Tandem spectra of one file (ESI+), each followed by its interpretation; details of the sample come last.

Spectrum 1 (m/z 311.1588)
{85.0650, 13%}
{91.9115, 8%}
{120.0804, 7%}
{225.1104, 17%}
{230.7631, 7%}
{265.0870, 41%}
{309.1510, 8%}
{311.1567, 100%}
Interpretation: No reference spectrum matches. No confident formula. Low-mass fragments fit 120.0804 C8H10N+, 85.0650 C5H9O+. Often a marker: 120.0804 (phenylalanine immonium); isomers are possible. Elutes at 169 s.

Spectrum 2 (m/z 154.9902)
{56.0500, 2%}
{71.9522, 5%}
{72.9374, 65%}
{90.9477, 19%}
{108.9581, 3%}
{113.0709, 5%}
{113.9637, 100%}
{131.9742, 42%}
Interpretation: Likely inorganic or metal-containing ion. Estimated probability 0.80. Elutes at 160 s.

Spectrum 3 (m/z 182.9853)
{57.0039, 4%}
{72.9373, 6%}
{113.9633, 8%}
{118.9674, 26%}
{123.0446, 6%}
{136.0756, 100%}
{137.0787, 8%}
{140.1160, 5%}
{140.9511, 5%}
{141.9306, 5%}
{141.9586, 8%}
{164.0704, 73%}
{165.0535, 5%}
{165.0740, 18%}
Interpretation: Likely inorganic or metal-containing ion. A better scan would help confirm this. Estimated probability 0.78. Elutes at 171 s.

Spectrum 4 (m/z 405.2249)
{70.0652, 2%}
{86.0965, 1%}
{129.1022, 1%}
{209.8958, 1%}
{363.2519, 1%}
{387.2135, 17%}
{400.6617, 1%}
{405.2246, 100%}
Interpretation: Best ion formula, uncertain: C21H34NaO6+. A better scan would help confirm this. Estimated probability 0.89. Elutes at 155 s.
Peaks:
- 387.2135 C21H32NaO5+ (loss of H2O)
- 405.2246 precursor
Possible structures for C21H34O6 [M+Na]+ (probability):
- Stemphyloxin I, CCC(CO)C1C(C)(O)C(=O)C2CC(C)(O)CC(C)C2C1(C)C(=O)C=CO (28%)
- Bicycloalternarene B, CC(=CCCC(C)(O)C1CC2=C(CCC(O)C2=O)O1)CCC(O)C(C)(C)O (3%)
- Bicycloalternarene A, CC(C)=CCCC(C)(O)C(O)CCC(C)(O)C1CC2=C(CCC(O)C2=O)O1 (3%)
- other (66%)

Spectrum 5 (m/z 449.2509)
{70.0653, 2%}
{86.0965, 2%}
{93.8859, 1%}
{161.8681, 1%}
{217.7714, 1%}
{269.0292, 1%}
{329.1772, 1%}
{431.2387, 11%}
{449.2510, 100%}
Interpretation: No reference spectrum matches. No confident formula. Low-mass fragments fit 86.0965 C5H12N+, 70.0653 C4H8N+. Often a marker: 86.0965 (leucine or isoleucine immonium), 70.0653 (proline immonium); isomers are possible. Elutes at 165 s.

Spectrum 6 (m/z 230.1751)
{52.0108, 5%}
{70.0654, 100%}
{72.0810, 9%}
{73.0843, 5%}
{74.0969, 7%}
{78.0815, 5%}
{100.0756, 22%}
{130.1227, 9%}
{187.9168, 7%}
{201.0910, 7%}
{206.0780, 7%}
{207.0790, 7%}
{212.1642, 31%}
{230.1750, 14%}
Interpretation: Best ion formula, uncertain: C12H24NO3+. This spectrum alone may not be enough to confirm it. Estimated probability 0.84. Elutes at 155 s.
Peaks:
- 70.0654 C4H8N+ (loss of C8H16O3)
- 72.0810 C4H10N+ (loss of C8H14O3)
- 74.0969 C4H12N+ (loss of C8H12O3)
- 100.0756 C5H10NO+ (loss of C7H14O2)
- 130.1227 C7H16NO+ (loss of C5H8O2)
- 212.1642 C12H22NO2+ (loss of H2O)
- 230.1750 precursor

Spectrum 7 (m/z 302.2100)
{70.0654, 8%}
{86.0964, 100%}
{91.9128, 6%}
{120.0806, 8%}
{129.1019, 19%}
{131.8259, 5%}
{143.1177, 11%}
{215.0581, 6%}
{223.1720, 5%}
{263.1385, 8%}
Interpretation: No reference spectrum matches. No confident formula. Low-mass fragments fit 120.0806 C8H10N+, 86.0964 C5H12N+, 70.0654 C4H8N+. Often a marker: 86.0964 (leucine or isoleucine immonium); isomers are possible. Elutes at 162 s.

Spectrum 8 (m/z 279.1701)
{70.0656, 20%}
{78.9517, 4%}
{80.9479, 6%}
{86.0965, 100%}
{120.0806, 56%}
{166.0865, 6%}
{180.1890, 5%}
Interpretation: Tentatively H-Leu-Phe-OH, CC(C)CC(N)C(=O)NC(Cc1ccccc1)C(=O)O or a related isomer (C15H22N2O3, [M+H]+). Estimated probability 0.52. Elutes at 165 s.
Peaks:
- 70.0656 C4H8N+
- 86.0965 C5H12N+ (loss of C10H11NO3)
- 120.0806 C8H10N+ (loss of C7H13NO3)
- 166.0865 C9H12NO2+ (loss of C6H11NO)
Possible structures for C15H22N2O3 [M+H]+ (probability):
- H-Leu-Phe-OH, CC(C)CC(N)C(=O)NC(Cc1ccccc1)C(=O)O (52%)
- H-Ile-Phe, CCC(C)C(N)C(=O)NC(Cc1ccccc1)C(=O)O (6%)
- other (42%)

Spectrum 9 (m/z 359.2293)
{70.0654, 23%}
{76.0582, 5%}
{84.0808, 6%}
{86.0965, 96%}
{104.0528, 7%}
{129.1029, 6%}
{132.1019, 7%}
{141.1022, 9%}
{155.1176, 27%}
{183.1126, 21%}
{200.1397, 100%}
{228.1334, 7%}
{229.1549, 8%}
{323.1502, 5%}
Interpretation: Tentatively Asn-Leu-Ile, CCC(C)C(NC(=O)C(CC(C)C)NC(=O)C(N)CC(N)=O)C(=O)O or a related isomer (C16H30N4O5, [M+H]+). Class: Polypeptides. Estimated probability 0.52. Elutes at 158 s.
Peaks:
- 70.0654 C4H8N+
- 84.0808 C5H10N+
- 86.0965 C5H12N+
- 129.1029 C6H13N2O+
- 132.1019 C6H14NO2+
- 141.1022 C7H13N2O+
- 155.1176 C8H15N2O+
- 183.1126 C9H15N2O2+ (loss of C7H16N2O3)
- 200.1397 C9H18N3O2+ (loss of C7H13NO3)
- 228.1334 C10H18N3O3+ (loss of C6H13NO2)
- 229.1549 C11H21N2O3+ (loss of C5H10N2O2)

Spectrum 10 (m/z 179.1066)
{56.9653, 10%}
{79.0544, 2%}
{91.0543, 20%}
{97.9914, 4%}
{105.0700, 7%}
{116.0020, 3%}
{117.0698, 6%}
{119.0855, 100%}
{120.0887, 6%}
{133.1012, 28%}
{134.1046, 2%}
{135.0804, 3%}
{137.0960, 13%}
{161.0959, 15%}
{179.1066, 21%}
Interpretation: Likely formula C11H14O2 ([M+H]+, ion C11H15O2+). Estimated probability 0.78. Elutes at 163 s.
Peaks:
- 91.0543 C7H7+ (loss of C4H8O2)
- 105.0700 C8H9+ (loss of C3H6O2)
- 117.0698 C9H9+ (loss of C2H6O2)
- 119.0855 C9H11+ (loss of C2H4O2)
- 133.1012 C10H13+ (loss of CH2O2)
- 137.0960 C9H13O+ (loss of C2H2O)
- 161.0959 C11H13O+ (loss of H2O)
- 179.1066 precursor

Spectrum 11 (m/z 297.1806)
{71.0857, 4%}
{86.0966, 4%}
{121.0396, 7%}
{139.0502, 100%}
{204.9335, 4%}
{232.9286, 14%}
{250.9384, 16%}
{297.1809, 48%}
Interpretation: Likely formula C15H24N2O4 ([M+H]+, ion C15H25N2O4+). A better scan would help confirm this. Estimated probability 0.78. Elutes at 167 s.
Peaks:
- 121.0396 C6H5N2O+ (loss of C9H20O3)
- 139.0502 C6H7N2O2+ (loss of C9H18O2)
- 297.1809 precursor
Possible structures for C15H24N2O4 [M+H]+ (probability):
- CCOC(=O)c1cnn(C)c1COC1CCCC(OC)C1 (10%)
- other (90%)

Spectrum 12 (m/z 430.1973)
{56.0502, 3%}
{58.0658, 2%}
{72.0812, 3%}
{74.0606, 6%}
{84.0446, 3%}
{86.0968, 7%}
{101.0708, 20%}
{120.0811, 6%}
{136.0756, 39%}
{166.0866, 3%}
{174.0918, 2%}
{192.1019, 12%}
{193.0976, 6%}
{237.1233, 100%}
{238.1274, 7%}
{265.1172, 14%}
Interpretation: [M+H]+ of C22H27N3O6; probably Thr-Tyr-Phe, CC(O)C(N)C(=O)NC(Cc1ccc(O)cc1)C(=O)NC(Cc1ccccc1)C(=O)O or a near isomer. Estimated probability 0.74. Elutes at 162 s.
Peaks:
- 74.0606 C3H8NO+
- 86.0968 C5H12N+
- 101.0708 C4H9N2O+
- 120.0811 C8H10N+
- 136.0756 C8H10NO+
- 192.1019 C11H14NO2+
- 193.0976 C10H13N2O2+
- 237.1233 C12H17N2O3+ (loss of C10H11NO3)
- 265.1172 C13H17N2O4+ (loss of C9H11NO2)
Possible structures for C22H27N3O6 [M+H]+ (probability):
- Thr-Tyr-Phe, CC(O)C(N)C(=O)NC(Cc1ccc(O)cc1)C(=O)NC(Cc1ccccc1)C(=O)O (74%)
- other (26%)

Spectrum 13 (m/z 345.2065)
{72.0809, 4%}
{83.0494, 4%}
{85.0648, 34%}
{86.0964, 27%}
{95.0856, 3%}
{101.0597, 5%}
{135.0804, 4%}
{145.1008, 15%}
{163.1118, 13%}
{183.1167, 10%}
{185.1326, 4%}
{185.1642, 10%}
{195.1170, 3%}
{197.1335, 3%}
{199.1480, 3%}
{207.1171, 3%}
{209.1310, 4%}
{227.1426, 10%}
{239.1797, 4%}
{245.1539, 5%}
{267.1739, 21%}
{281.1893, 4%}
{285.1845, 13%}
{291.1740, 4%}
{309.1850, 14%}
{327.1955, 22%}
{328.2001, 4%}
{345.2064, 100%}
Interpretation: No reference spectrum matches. No confident formula. Losses from the precursor: H2O to 327.1955, 2 H2O to 309.1850, 3 H2O to 291.1740, C2H4O2 to 285.1845. Low-mass fragments fit 163.1118 C11H15O+, 145.1008 C11H13+, 135.0804 C9H11O+, 101.0597 C5H9O2+, 95.0856 C7H11+, 86.0964 C5H12N+, 85.0648 C5H9O+, 83.0494 C5H7O+, 72.0809 C4H10N+. Often a marker: 86.0964 (leucine or isoleucine immonium); isomers are possible. Elutes at 172 s.

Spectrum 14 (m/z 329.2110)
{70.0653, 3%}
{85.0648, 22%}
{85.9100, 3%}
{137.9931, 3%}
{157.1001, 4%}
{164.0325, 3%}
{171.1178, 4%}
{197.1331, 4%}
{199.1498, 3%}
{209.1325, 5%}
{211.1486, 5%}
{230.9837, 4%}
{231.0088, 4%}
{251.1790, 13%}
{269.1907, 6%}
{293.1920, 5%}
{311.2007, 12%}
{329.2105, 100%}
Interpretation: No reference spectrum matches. No confident formula. Losses from the precursor: H2O to 311.2007, C2H4O2 to 269.1907. Low-mass fragments fit 85.0648 C5H9O+, 70.0653 C4H8N+. Elutes at 168 s.

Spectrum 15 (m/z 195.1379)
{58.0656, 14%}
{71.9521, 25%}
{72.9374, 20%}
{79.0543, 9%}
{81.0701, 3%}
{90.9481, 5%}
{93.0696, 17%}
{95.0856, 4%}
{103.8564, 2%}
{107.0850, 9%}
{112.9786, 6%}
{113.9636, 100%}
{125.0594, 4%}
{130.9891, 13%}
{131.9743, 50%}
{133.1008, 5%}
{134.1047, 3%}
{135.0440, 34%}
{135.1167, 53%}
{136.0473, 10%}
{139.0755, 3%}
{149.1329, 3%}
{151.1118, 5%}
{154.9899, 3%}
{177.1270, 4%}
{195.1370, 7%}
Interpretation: Likely formula C12H18O2 ([M+H]+, ion C12H19O2+). Much of the strong signal is not assigned to this ion. Elutes at 161 s.

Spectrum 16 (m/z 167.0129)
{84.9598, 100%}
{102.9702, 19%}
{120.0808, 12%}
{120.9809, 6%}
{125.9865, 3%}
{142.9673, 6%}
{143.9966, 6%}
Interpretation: Likely calcium adduct ion: CaC5H7N2O2+. Estimated probability 0.86. Elutes at 170 s.

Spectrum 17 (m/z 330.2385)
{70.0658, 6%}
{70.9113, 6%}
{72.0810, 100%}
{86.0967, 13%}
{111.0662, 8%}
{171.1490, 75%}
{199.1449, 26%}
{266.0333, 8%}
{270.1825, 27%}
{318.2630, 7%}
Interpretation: Likely formula C16H31N3O4 ([M+H]+, ion C16H32N3O4+). Estimated probability 0.96. Elutes at 154 s.
Peaks:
- 70.0658 C4H8N+
- 72.0810 C4H10N+
- 86.0967 C5H12N+
- 171.1490 C9H19N2O+ (loss of C7H13NO3)
- 199.1449 C10H19N2O2+ (loss of C6H13NO2)
Possible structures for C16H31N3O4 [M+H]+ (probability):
- Val-Val-Leu, CC(C)CC(NC(=O)C(NC(=O)C(N)C(C)C)C(C)C)C(=O)O (29%)
- Val-Val-Ile, CCC(C)C(NC(=O)C(NC(=O)C(N)C(C)C)C(C)C)C(=O)O (18%)
- other (53%)

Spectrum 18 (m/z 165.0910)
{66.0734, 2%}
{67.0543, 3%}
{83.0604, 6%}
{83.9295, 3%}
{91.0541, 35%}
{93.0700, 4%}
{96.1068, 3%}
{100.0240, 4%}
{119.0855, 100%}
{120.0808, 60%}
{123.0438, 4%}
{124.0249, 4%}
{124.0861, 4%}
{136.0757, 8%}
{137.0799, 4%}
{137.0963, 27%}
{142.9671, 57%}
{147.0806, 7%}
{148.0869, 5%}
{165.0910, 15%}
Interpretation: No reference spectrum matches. No confident formula. Losses from the precursor: CO to 137.0963, CH2O2 to 119.0855. Low-mass fragments fit 148.0869 C8H10N3+, 137.0963 C9H13O+, 136.0757 C8H10NO+, 120.0808 C8H10N+, 119.0855 C9H11+, 91.0541 C7H7+. Often a marker: 120.0808 (phenylalanine immonium), 91.0541 (benzyl or tropylium); isomers are possible. Elutes at 164 s.

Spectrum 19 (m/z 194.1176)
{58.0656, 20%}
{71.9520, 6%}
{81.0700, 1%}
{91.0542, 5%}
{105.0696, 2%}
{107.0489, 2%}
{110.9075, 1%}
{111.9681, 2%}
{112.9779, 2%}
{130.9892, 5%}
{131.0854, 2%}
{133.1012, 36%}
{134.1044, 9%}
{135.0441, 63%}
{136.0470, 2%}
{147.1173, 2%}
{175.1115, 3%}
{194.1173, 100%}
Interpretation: Likely formula C11H15NO2 ([M+H]+, ion C11H16NO2+). Estimated probability 0.85. Elutes at 157 s.
Peaks:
- 58.0656 C3H8N+ (loss of C8H8O2)
- 91.0542 C7H7+ (loss of C4H9NO2)
- 133.1012 C10H13+ (loss of CH3NO2)
- 135.0441 C8H7O2+ (loss of C3H9N)
- 194.1173 precursor

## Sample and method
Organism or sample type: Rattus
Acquired on: Q Exactive
Preparation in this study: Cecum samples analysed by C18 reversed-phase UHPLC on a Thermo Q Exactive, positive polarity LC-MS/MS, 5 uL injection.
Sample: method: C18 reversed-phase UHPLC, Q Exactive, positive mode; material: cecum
Project: SEED - Rat Cecum
Tags: SEED, CMI, rat, cecum
